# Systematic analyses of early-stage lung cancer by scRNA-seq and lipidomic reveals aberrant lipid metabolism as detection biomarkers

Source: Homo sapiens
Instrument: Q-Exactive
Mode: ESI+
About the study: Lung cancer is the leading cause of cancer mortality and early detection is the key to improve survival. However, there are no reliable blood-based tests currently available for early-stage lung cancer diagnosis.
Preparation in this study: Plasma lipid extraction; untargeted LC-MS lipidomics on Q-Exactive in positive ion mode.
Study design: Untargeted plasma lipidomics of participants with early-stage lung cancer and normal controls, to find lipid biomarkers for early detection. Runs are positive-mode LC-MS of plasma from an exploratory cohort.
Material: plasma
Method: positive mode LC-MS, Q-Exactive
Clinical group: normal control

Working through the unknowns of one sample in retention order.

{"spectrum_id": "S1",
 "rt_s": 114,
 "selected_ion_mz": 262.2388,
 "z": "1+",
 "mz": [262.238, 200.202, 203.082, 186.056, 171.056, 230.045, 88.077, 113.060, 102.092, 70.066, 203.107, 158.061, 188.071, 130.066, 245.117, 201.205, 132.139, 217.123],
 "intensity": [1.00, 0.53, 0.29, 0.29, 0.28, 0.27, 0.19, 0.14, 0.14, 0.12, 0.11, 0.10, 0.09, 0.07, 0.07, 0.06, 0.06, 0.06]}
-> Likely 2-[2-(2-hydroxyethoxy)ethyl-octylamino]ethanol, CCCCCCCCN(CCO)CCOCCO (C14H31NO3, [M+H]+).

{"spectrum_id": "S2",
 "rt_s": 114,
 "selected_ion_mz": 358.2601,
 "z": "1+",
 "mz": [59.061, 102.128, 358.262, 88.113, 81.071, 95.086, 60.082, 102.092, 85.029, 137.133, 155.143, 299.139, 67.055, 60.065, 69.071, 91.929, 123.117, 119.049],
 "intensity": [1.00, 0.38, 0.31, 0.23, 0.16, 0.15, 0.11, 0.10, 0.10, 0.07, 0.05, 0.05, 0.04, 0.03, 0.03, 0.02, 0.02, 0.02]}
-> By mass alone: 102.128 C6H16N+, 95.086 C7H11+, 88.113 C5H14N+, 85.029 C4H5O2+, 81.071 C6H9+, 60.082 C3H10N+, 59.061 C2H7N2+.

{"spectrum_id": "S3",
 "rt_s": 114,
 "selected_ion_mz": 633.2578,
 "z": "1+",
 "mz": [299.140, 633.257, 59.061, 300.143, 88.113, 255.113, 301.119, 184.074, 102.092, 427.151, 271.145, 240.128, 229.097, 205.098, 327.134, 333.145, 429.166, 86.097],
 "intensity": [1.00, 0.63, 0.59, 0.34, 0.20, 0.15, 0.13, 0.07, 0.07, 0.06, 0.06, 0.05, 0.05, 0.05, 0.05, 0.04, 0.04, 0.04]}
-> Ion formula probably C33H37N4O9+. This spectrum alone may not be enough to confirm it.
